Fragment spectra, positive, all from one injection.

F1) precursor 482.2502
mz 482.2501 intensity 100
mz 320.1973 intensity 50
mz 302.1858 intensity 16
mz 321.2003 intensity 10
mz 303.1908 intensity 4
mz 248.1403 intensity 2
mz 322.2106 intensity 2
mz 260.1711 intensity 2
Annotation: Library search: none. Formula: undetermined. Mass differences fit C6H10O5 to 320.1973, C6H12O6 to 302.1858. Retention 205 s.

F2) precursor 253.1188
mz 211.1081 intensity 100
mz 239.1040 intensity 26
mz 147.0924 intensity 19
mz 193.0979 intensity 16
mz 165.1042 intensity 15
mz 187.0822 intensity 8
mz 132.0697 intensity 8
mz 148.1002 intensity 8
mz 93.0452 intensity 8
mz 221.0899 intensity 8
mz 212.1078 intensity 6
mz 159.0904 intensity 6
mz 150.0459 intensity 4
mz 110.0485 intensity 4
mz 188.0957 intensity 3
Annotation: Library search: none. Ranked ion formulas (unconfirmed): C12H17N2O4+, score 0.43. Mass differences fit C2H2O to 211.1081, C2H4O2 to 193.0979. Low-mass fragments fit 93.0452 C5H5N2+. Retention 237 s.

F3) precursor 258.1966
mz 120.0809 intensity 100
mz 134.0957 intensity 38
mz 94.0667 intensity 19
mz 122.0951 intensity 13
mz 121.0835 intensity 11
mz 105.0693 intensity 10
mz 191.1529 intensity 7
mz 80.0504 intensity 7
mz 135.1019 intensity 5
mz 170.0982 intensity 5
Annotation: Tentative composition C16H24N3+. Retention 240 s.
Ranked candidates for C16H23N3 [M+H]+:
- CNc1ccc(CNCC(C)(C)c2cc[nH]c2)cc1: 4%
- CC(C)(CNCc1cccc(CN)c1)c1cc[nH]c1: 3%
- CNc1cccc(CNCC(C)(C)c2cc[nH]c2)c1: 3%
- none of these: 90%
Assigned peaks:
- m/z 80.0504 C5H6N+
- m/z 105.0693 C8H9+
- m/z 120.0809 C8H10N+
- m/z 134.0957 C9H12N+

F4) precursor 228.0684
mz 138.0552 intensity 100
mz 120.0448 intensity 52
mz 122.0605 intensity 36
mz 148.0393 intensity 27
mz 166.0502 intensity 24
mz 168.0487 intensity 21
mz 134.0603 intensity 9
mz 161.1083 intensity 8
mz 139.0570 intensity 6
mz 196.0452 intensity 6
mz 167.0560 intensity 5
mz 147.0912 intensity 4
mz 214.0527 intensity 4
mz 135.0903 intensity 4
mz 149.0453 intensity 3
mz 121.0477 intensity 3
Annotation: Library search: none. Ranked ion formulas (unconfirmed): C10H14NO3S+, score 0.54. Top candidate: [M+H]+ of C10H13NO3S. If C10H14NO3S+: fragments: 168.0487 C8H10NOS+, 166.0502 C8H8NO3+, 148.0393 C8H6NO2+, 138.0552 C7H8NO2+, 134.0603 C8H8NO+, 122.0605 C7H8NO+, 120.0448 C7H6NO+. Retention 238 s.

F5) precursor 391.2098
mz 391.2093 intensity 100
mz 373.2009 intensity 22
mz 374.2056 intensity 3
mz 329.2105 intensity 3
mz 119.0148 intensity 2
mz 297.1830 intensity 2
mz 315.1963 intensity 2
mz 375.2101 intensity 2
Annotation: Likely formula C20H32O6 ([M+Na]+, ion C20H32NaO6+). Retention 241 s.

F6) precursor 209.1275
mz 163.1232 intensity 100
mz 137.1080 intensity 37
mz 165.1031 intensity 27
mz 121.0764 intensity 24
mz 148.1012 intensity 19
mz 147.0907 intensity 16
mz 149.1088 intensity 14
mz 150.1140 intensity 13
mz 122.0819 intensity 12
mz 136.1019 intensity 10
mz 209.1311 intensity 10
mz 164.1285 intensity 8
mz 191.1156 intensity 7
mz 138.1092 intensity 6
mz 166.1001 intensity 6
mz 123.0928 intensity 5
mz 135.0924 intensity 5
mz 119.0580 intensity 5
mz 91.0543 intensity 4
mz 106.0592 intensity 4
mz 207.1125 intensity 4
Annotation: Ion formula C11H17N2O2+; adduct and structure open. This scan alone may not settle the call. Retention 229 s.
Assigned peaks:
- m/z 91.0543 C7H7+
- m/z 121.0764 C7H9N2+ (loss of C4H8O2)
- m/z 135.0924 C8H11N2+ (loss of C3H6O2)
- m/z 137.1080 C8H13N2+ (loss of C3H4O2)
- m/z 163.1232 C10H15N2+ (loss of CH2O2)
- m/z 165.1031 C9H13N2O+ (loss of C2H4O)

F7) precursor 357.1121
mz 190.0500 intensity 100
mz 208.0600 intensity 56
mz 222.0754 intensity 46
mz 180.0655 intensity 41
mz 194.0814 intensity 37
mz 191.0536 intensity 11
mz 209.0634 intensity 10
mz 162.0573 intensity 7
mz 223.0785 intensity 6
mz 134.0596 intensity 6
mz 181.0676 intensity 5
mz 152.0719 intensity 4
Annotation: Tentative composition C15H21N2O6S+. Retention 225 s.
Assigned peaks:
- m/z 134.0596 C8H8NO+
- m/z 180.0655 C9H10NO3+
- m/z 190.0500 C10H8NO3+
- m/z 194.0814 C10H12NO3+
- m/z 208.0600 C10H10NO4+
- m/z 222.0754 C11H12NO4+

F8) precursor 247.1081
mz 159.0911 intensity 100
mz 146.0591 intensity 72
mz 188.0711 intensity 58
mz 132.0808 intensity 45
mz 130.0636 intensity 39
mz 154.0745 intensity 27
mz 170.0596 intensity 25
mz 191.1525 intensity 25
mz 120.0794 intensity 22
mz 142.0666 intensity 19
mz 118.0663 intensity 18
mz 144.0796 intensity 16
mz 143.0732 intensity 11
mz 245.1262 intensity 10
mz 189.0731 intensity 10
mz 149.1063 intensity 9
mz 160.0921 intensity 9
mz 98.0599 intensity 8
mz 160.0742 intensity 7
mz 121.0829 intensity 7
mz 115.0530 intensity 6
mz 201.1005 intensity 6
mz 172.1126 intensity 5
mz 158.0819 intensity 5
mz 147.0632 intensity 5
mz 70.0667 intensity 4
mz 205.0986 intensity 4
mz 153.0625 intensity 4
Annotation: Tentatively Indolelactic acid, O=C(O)C(O)Cc1c[nH]c2ccccc12 (C11H11NO3, [M+CH3CN+H]+). This ion alone may not settle the call. Retention 220 s.
Assigned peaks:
- m/z 98.0599 C5H8NO+
- m/z 132.0808 C9H10N+
- m/z 143.0732 C10H9N+•
- m/z 146.0591 C9H8NO+
- m/z 154.0745 C7H10N2O2+•
- m/z 158.0819 C7H12NO3+ (loss of C6H3N)
- m/z 159.0911 C10H11N2+ (loss of C3H4O3)
- m/z 170.0596 C11H8NO+ (loss of C2H7NO2)
- m/z 172.1126 C12H14N+ (loss of CHNO3)
- m/z 188.0711 C11H10NO2+ (loss of C2H5NO)

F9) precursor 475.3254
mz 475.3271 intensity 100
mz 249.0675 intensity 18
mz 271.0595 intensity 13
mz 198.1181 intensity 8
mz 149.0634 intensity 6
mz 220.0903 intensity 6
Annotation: Tentative composition C24H44N4NaO4+. This ion alone may not settle the call. Retention 232 s.

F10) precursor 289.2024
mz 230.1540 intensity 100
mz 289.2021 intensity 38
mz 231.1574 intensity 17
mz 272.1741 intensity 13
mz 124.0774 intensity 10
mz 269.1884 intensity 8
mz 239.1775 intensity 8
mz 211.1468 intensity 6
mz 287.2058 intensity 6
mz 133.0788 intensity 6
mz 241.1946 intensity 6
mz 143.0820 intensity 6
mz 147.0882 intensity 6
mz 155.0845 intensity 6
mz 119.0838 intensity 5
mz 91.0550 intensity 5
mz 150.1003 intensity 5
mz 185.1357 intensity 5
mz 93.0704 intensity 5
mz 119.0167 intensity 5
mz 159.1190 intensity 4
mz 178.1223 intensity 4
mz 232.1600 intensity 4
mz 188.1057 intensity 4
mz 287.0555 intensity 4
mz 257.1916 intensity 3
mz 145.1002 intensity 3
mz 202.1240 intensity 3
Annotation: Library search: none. Ranked ion formulas (unconfirmed): C16H25N4O+, score 0.42. Retention 242 s.

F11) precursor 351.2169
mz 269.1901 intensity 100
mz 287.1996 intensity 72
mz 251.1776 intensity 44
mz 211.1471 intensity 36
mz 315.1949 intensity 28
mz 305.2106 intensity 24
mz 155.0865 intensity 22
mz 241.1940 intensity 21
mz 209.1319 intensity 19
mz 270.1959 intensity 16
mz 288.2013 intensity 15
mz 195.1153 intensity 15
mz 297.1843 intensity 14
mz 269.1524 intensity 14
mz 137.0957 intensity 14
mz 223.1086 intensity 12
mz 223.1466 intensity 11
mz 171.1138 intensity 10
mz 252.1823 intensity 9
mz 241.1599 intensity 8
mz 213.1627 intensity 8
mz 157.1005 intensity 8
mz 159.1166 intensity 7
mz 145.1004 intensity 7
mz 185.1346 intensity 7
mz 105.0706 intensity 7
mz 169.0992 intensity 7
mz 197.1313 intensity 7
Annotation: Likely formula C20H30O5 ([M+H]+, ion C20H31O5+). Retention 241 s.
Assigned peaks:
- m/z 105.0706 C8H9+
- m/z 137.0957 C9H13O+
- m/z 145.1004 C11H13+
- m/z 155.0865 C12H11+
- m/z 157.1005 C12H13+
- m/z 159.1166 C12H15+
- m/z 269.1901 C19H25O+ (loss of CH6O4)
- m/z 287.1996 C19H27O2+ (loss of CH2O2 + H2O)
- m/z 297.1843 C20H25O2+ (loss of 3 H2O)
- m/z 305.2106 C19H29O3+ (loss of CH2O2)
- m/z 315.1949 C20H27O3+ (loss of 2 H2O)

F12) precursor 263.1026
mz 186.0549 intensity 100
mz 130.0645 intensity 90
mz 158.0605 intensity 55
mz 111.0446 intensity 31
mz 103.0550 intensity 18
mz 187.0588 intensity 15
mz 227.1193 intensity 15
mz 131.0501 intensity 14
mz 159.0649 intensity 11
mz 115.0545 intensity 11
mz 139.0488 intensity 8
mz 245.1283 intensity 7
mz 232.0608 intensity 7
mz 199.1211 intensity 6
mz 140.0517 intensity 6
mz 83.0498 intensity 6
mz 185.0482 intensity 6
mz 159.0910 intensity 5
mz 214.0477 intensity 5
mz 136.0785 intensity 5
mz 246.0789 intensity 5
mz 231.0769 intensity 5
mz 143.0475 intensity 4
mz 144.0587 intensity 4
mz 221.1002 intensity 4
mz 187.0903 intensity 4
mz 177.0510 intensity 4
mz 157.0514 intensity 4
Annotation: Tentative composition C13H15N2O4+. Retention 214 s.
Assigned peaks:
- m/z 83.0498 C5H7O+
- m/z 103.0550 C8H7+
- m/z 111.0446 C6H7O2+
- m/z 115.0545 C9H7+
- m/z 130.0645 C9H8N+
- m/z 131.0501 C9H7O+
- m/z 158.0605 C10H8NO+
- m/z 159.0910 C10H11N2+
- m/z 186.0549 C11H8NO2+ (loss of C2H7NO2)
- m/z 231.0769 C12H11N2O3+ (loss of CH4O)
- m/z 232.0608 C12H10NO4+ (loss of CH5N)

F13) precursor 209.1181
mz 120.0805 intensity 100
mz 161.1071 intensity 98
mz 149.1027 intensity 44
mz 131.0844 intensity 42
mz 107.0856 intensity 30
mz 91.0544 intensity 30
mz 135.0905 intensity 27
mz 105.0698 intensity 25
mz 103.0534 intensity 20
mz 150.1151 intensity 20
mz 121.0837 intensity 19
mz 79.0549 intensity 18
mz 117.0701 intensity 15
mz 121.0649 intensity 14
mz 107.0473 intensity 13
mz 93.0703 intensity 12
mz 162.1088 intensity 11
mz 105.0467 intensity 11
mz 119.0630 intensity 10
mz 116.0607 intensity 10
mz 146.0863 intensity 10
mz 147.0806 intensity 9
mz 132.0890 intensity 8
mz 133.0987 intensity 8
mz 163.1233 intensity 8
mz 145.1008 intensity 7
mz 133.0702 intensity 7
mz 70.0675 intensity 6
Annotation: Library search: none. Formula: undetermined. Low-mass fragments fit 163.1233 C10H15N2+, 145.1008 C11H13+, 121.0649 C8H9O+, 117.0701 C9H9+, 107.0856 C8H11+, 105.0698 C8H9+, 93.0703 C7H9+, 91.0544 C7H7+. Retention 203 s.

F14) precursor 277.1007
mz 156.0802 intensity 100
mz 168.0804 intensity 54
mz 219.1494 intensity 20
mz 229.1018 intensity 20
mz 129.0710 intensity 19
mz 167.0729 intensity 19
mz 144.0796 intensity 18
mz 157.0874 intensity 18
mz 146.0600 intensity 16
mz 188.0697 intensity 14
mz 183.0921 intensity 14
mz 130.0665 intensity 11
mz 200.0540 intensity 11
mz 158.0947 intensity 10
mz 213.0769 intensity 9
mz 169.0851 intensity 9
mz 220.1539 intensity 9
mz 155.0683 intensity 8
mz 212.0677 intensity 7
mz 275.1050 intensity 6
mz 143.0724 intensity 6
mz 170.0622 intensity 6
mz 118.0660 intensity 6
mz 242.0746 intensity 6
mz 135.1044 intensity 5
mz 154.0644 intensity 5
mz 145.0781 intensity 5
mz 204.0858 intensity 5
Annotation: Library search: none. Ranked ion formulas (unconfirmed): C14H17N2O2S+, score 0.25. Low-mass fragments fit 156.0802 C11H10N+. Retention 204 s.

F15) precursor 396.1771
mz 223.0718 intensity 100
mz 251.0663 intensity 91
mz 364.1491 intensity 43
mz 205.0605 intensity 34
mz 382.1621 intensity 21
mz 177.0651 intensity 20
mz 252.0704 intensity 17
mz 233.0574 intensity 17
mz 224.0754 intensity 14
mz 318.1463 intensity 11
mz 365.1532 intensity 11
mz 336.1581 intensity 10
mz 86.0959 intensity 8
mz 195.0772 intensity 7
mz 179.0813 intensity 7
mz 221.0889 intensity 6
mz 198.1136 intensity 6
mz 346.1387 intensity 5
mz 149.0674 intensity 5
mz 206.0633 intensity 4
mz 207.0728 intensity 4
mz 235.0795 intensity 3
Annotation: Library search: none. Ranked ion formulas (unconfirmed): C18H26N3O7+, score 0.24. Low-mass fragments fit 86.0959 C5H12N+. Retention 240 s.

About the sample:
Source given for the study: food metagenome
Mass spectrometer: maXis
Sample: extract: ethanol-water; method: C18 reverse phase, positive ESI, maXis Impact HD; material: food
Dataset: GFOP - Food - Plate1-26;28
MassIVE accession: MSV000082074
